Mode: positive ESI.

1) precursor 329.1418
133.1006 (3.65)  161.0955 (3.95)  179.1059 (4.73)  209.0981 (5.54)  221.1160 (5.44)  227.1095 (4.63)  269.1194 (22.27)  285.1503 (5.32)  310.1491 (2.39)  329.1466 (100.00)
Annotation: Precursor loses CO2 to 285.1503, C2H4O2 to 269.1194. Fragments with one fitting formula: 133.1006 C10H13+. Candidate ion formulas, none certain: C16H25O5S+ 0.11. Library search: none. RT 3.2 min.

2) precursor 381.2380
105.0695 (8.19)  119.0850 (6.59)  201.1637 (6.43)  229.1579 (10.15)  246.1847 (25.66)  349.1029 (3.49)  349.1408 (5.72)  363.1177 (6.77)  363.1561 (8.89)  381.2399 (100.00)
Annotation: Fragments with one fitting formula: 119.0850 C9H11+, 105.0695 C8H9+. No formula scored well. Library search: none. RT 3.2 min.

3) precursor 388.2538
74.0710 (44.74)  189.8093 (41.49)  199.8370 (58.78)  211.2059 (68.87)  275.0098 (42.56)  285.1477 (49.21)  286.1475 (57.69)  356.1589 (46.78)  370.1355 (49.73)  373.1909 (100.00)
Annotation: Ion formula C16H38NO9+; adduct and structure open. A better scan would help confirm this. RT 3.3 min.

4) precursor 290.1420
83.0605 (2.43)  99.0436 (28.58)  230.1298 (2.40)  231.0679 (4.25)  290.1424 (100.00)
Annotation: Ion formula C13H24NO4S+; adduct and structure open. A better scan would help confirm this. Estimated probability 0.90. RT 3.3 min.
Fragment ions: 290.1424 = C13H24NO4S+ (precursor); 231.0679 = C10H15O4S+ (C3H9N lost); 99.0436 = C5H7O2+

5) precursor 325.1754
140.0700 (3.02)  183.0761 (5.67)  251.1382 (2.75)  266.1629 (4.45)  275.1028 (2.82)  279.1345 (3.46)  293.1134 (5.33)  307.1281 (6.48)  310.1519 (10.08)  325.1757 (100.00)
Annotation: Reads as calcium adduct ion (CaC10H29N4O5+). Estimated probability 0.56. RT 3.3 min.

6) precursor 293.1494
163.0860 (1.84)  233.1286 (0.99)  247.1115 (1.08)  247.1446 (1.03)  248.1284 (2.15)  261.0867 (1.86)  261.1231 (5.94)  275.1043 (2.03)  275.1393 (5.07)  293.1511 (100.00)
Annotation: Precursor loses H2O to 275.1393, CH4O to 261.1231, CH3NO to 248.1284, CH2O2 to 247.1446. No formula scored well. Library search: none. RT 3.3 min.

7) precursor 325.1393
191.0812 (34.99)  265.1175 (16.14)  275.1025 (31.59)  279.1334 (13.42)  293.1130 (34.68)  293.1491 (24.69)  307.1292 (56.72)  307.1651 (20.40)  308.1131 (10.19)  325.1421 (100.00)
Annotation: Reads as calcium adduct ion (CaC12H26N2O4Na+). Estimated probability 0.54. RT 3.4 min.

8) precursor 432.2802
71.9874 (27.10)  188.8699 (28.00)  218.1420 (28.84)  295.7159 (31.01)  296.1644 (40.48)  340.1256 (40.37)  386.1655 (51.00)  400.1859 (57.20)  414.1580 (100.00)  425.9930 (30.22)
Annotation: Ion formula C18H42NO10+; adduct and structure open. A better scan would help confirm this. RT 3.6 min.

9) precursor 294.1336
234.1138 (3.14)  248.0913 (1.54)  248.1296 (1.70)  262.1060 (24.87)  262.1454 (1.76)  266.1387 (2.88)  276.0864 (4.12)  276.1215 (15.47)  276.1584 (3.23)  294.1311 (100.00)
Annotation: Precursor loses H2O to 276.1215, CO to 266.1387, CH4O to 262.1060. Candidate ion formulas, none certain: C15H20NO5+ 0.95. If right, neutral C15H19NO5, [M+H]+. Under C15H20NO5+: peaks explained: 276.1215 C15H18NO4+, 266.1387 C14H20NO4+, 262.1060 C14H16NO4+, 248.0913 C13H14NO4+. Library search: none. RT 3.6 min.

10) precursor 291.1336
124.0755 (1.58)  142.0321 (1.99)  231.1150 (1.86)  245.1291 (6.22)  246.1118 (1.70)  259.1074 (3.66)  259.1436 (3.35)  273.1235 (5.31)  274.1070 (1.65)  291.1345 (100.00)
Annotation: Ion formula C15H19N2O4+; adduct and structure open. RT 3.6 min.

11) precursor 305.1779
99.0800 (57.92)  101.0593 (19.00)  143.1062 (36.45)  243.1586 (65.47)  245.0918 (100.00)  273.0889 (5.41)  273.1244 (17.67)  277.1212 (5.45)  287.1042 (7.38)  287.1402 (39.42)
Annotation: Fragments with one fitting formula: 143.1062 C8H15O2+, 101.0593 C5H9O2+, 99.0800 C6H11O+. No formula scored well. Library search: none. RT 3.6 min.

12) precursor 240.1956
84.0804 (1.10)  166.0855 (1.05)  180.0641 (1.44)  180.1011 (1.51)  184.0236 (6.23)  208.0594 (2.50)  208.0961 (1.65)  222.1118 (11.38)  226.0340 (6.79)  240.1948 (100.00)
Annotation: Ion formula probably C14H26NO2+. The call may need more than this one scan. RT 3.7 min.

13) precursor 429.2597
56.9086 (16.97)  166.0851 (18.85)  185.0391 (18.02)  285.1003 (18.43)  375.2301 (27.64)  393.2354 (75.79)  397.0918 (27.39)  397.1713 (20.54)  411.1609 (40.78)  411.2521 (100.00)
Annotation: Ion formula probably C21H37N2O7+. A better scan would help confirm this. RT 3.8 min.

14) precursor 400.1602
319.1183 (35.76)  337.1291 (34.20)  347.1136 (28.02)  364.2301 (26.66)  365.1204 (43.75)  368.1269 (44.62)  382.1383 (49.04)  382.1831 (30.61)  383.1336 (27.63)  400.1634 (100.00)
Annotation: Precursor loses NH3 to 383.1336. No formula scored well. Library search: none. RT 3.9 min.

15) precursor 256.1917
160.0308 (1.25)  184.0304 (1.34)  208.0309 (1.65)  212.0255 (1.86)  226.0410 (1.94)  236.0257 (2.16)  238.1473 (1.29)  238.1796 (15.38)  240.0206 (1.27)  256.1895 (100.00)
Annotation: Ion formula probably C14H26NO3+. Estimated probability 0.65. RT 4.0 min.
Fragment ions: 256.1895 = C14H26NO3+ (precursor); 238.1796 = C14H24NO2+ (H2O lost)

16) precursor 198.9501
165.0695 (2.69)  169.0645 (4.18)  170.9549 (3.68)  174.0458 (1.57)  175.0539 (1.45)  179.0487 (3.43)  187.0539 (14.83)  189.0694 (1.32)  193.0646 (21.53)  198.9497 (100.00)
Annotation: Ion formula probably C6H4BrN2O+. Another ion of the same compound would help confirm this. RT 4.1 min.

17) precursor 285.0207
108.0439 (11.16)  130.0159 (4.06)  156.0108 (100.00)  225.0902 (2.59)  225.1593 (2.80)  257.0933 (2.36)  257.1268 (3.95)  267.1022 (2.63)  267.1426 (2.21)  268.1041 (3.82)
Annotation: [M+H]+ of C10H9ClN4O2S; a weak lead is Sulfachloropyridazine, Nc1ccc(S(=O)(=O)Nc2ccc(Cl)nn2)cc1 or something close to it. A better scan would help confirm this. Estimated probability 0.65. RT 4.2 min.
Structure candidates for C10H9ClN4O2S [M+H]+, most likely first: 0.47 Sulfachloropyridazine, Nc1ccc(S(=O)(=O)Nc2ccc(Cl)nn2)cc1; 0.15 Sulfaclozine, Nc1ccc(S(=O)(=O)Nc2cncc(Cl)n2)cc1; 0.38 other
Fragment ions: 156.0108 = C6H6NO2S+; 130.0159 = C4H5ClN3+; 108.0439 = C6H6NO+

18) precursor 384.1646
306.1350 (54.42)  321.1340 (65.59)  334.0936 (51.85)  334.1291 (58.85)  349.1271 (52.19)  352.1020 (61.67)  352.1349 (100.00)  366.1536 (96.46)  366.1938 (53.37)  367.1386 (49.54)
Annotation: Ion formula probably C18H26NO8+. RT 4.3 min.

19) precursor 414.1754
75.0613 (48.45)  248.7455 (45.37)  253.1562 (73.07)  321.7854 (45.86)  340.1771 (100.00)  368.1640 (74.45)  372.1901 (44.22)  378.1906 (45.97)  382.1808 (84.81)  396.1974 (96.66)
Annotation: Ion formula probably C19H28NO9+. A better scan would help confirm this. RT 4.4 min.

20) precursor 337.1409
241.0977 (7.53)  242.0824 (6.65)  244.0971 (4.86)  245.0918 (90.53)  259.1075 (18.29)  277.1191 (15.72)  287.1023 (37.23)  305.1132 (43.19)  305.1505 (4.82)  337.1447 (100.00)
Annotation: Precursor loses CH4O to 305.1132, C2H4O2 to 277.1191. No formula scored well. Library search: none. RT 4.5 min.

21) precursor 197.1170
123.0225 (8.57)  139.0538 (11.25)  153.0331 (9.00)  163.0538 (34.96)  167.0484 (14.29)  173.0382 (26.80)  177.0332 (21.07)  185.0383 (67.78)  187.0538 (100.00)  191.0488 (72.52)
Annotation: No formula scored well. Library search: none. RT 4.6 min.

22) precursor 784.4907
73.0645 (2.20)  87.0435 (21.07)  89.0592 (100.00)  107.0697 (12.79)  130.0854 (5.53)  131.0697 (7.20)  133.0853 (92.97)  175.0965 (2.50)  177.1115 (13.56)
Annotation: [M+NH4]+ of C34H70O18, probably HO-PEG17-OH, OCCOCCOCCOCCOCCOCCOCCOCCOCCOCCOCCOCCOCCOCCOCCOCCOCCO. Estimated probability 0.86. RT 4.8 min.
Structure candidates for C34H70O18 [M+NH4]+, most likely first: 0.86 HO-PEG17-OH, OCCOCCOCCOCCOCCOCCOCCOCCOCCOCCOCCOCCOCCOCCOCCOCCOCCO; 0.14 other
Fragment ions: 177.1115 = C8H17O4+ (piece *CCOCCOCCOCCO); 133.0853 = C6H13O3+ (piece *CCOCCOCCO); 131.0697 = C6H11O3+; 107.0697 = C4H11O3+ (piece *OCCOCCO); 89.0592 = C4H9O2+ (piece *CCOCCO); 87.0435 = C4H7O2+

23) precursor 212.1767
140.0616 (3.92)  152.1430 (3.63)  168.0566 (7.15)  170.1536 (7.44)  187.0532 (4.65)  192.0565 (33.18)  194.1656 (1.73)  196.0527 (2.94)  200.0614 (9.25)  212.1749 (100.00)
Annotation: Fragments with one fitting formula: 170.1536 C10H20NO+, 152.1430 C10H18N+. No formula scored well. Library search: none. RT 4.9 min.

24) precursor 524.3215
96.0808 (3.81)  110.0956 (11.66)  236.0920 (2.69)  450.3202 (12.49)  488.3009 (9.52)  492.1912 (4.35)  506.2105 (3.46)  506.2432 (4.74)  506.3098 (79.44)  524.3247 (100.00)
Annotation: Precursor loses H2O to 506.3098, C2H2O3 to 450.3202. Fragments with one fitting formula: 110.0956 C7H12N+. No formula scored well. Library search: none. RT 5.0 min.

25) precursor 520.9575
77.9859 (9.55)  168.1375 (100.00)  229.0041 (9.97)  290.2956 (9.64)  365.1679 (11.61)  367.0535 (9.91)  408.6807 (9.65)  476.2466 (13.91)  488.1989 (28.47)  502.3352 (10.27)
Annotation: Fragments with one fitting formula: 168.1375 C10H18NO+. Candidate ion formulas, none certain: C12H21BrCl2KN4O7+ 0.31. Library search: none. RT 5.0 min.

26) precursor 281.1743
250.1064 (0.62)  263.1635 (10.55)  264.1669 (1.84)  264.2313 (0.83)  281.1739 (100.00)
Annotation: C16H25O4+; most likely C16H24O4 as [M+H]+. No structure assigned. Estimated probability 0.79. RT 5.0 min.
Fragment ions: 281.1739 = C16H25O4+ (precursor); 263.1635 = C16H23O3+ (H2O lost)

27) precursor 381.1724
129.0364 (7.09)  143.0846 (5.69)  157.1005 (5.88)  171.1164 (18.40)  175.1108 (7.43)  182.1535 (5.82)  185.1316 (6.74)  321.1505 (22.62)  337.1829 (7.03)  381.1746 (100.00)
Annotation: Precursor loses CO2 to 337.1829, C2H4O2 to 321.1505. Candidate ion formulas, none certain: C20H29O5S+ 0.77. Under C20H29O5S+: fragments: 337.1829 C19H29O3S+, 321.1505 C18H25O3S+, 185.1316 C14H17+, 175.1108 C12H15O+, 171.1164 C13H15+, 157.1005 C12H13+, 143.0846 C11H11+, 129.0364 C6H9OS+. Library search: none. RT 5.1 min.

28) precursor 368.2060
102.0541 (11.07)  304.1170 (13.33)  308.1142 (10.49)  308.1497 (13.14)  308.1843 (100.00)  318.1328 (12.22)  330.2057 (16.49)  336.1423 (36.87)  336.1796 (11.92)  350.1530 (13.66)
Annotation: Ion formula probably C19H30NO6+. Estimated probability 0.85. RT 5.2 min.
Fragment ions: 336.1796 = C18H26NO5+ (CH4O lost); 308.1843 = C17H26NO4+ (C2H4O2 lost); 102.0541 = C4H8NO2+

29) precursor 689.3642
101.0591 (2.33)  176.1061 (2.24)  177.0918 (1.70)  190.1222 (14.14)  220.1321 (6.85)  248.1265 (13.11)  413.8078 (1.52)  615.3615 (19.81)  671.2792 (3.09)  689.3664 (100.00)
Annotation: Precursor loses C2H2O3 to 615.3615. Fragments with one fitting formula: 101.0591 C5H9O2+. Candidate ion formulas, none certain: C36H53N2O11+ 0.10. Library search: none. RT 5.3 min.

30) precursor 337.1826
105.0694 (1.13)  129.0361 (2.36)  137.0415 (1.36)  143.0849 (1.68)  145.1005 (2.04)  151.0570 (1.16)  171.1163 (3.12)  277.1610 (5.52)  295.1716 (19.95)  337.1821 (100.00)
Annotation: Ion formula probably C19H29O3S+. Estimated probability 0.82. RT 5.3 min.
Fragment ions: 337.1821 = C19H29O3S+ (precursor); 295.1716 = C17H27O2S+ (C2H2O lost); 277.1610 = C17H25OS+ (C2H4O2 lost); 171.1163 = C13H15+; 151.0570 = C9H11S+; 145.1005 = C11H13+; 143.0849 = C11H11+; 137.0415 = C8H9S+; 129.0361 = C6H9OS+; 105.0694 = C8H9+

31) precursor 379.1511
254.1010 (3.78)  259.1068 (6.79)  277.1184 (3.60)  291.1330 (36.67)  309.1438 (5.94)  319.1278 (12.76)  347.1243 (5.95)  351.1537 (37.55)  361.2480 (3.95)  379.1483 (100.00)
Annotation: Ion formula probably C18H23N2O7+. Estimated probability 0.82. RT 5.4 min.
Fragment ions: 379.1483 = C18H23N2O7+ (precursor); 351.1537 = C17H23N2O6+ (CO lost); 319.1278 = C16H19N2O5+ (C2H4O2 lost); 309.1438 = C15H21N2O5+ (C3H2O2 lost); 291.1330 = C15H19N2O4+ (C3H4O3 lost); 277.1184 = C14H17N2O4+; 259.1068 = C14H15N2O3+; 254.1010 = C12H16NO5+

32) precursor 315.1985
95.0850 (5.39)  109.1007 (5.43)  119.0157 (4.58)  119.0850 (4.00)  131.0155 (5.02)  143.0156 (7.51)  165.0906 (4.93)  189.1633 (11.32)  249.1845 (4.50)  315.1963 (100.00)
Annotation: Candidate ion formulas, none certain: C17H31O3S+ 0.70. Under C17H31O3S+: peaks explained: 249.1845 C16H25O2+, 189.1633 C14H21+, 165.0906 C10H13O2+, 143.0156 C6H7O2S+, 131.0155 C5H7O2S+, 119.0850 C9H11+, 119.0157 C4H7O2S+, 109.1007 C8H13+, 95.0850 C7H11+. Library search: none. RT 5.4 min.

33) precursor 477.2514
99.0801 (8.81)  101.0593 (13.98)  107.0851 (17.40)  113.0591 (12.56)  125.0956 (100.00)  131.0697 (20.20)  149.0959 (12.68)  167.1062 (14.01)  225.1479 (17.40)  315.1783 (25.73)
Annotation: Fragments with one fitting formula: 167.1062 C10H15O2+, 149.0959 C10H13O+, 131.0697 C6H11O3+, 125.0956 C8H13O+, 113.0591 C6H9O2+, 107.0851 C8H11+, 101.0593 C5H9O2+, 99.0801 C6H11O+. Candidate ion formulas, none certain: C23H41O8S+ 0.47. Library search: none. RT 5.4 min.

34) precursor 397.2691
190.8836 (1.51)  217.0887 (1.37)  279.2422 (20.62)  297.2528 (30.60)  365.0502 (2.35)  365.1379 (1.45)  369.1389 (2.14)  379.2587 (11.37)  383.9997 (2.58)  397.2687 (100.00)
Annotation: Ion formula probably C21H37N2O5+. A better scan would help confirm this. Estimated probability 0.74. RT 5.5 min.
Fragment ions: 397.2687 = C21H37N2O5+ (precursor); 379.2587 = C21H35N2O4+ (H2O lost); 297.2528 = C17H33N2O2+; 279.2422 = C17H31N2O+

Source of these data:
Source given for the study: environmental samples
MS platform: LTQ Orbitrap Elite
Sample: method: positive mode DDA LC-MS/MS, LTQ Orbitrap Elite; setting: coastal pier, diel sampling; material: seawater dissolved organic matter; extract: PPL solid-phase extraction
Project: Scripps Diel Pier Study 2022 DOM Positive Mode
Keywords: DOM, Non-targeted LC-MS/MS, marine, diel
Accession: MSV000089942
